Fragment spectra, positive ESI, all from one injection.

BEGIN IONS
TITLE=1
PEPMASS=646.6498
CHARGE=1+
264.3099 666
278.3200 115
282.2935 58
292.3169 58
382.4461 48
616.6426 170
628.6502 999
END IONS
Composition C43H84NO2+; not identified further. A better scan would help confirm this. Much of the strong signal is not assigned to this ion. Eluted at 25.7 min.

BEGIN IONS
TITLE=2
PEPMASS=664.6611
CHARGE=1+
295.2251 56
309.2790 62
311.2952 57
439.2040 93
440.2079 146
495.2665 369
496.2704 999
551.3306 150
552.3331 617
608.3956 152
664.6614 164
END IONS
Ion formula probably C43H86NO3+. Much of the strong signal is not assigned to this ion. Eluted at 25.7 min.

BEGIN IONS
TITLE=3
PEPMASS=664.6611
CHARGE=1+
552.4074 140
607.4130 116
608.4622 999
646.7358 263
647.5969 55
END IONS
Ion formula probably C43H86NO3+. A better scan would help confirm this. Much of the strong signal is not assigned to this ion. Eluted at 25.7 min.

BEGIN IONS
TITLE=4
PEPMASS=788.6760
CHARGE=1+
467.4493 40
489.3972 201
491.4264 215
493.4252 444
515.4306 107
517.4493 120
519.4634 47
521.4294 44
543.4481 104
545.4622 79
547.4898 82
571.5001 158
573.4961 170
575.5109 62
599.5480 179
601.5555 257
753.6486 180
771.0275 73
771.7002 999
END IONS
Ion formula probably C49H90NO6+. Eluted at 25.7 min.

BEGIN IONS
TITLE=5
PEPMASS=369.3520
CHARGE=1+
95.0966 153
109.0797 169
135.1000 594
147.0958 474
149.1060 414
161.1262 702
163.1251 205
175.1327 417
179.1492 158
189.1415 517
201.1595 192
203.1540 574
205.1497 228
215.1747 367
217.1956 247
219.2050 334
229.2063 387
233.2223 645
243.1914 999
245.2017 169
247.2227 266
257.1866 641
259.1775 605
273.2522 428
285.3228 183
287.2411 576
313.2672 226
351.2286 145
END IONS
Ion formula probably C27H45+. A better scan would help confirm this. Much of the strong signal is not assigned to this ion. Eluted at 25.8 min.

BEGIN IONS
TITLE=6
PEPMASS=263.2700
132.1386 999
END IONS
Ion formula probably C14H35N2O2+. (p = 0.74). Eluted at 25.8 min.
Peak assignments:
- 132.1386 C7H18NO+

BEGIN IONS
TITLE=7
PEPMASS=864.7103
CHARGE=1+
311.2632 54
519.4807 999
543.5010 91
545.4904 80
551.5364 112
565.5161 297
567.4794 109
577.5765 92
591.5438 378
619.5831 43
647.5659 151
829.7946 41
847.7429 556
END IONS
Ion formula probably C55H94NO6+. A better scan would help confirm this. Eluted at 25.8 min.

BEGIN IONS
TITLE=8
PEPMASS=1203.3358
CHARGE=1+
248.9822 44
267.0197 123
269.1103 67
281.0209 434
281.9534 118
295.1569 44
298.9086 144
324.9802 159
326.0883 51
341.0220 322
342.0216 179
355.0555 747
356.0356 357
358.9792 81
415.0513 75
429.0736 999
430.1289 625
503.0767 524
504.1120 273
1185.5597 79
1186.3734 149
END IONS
Reads as siloxane background ion. A better scan would help confirm this. (p = 0.93). Eluted at 25.8 min.

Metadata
Organism or sample type: Homo sapiens
Acquired on: LTQ Velos ETD
Method: LC-MS/MS lipidomics positive mode
Clinical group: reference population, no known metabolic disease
Material: blood plasma
Title: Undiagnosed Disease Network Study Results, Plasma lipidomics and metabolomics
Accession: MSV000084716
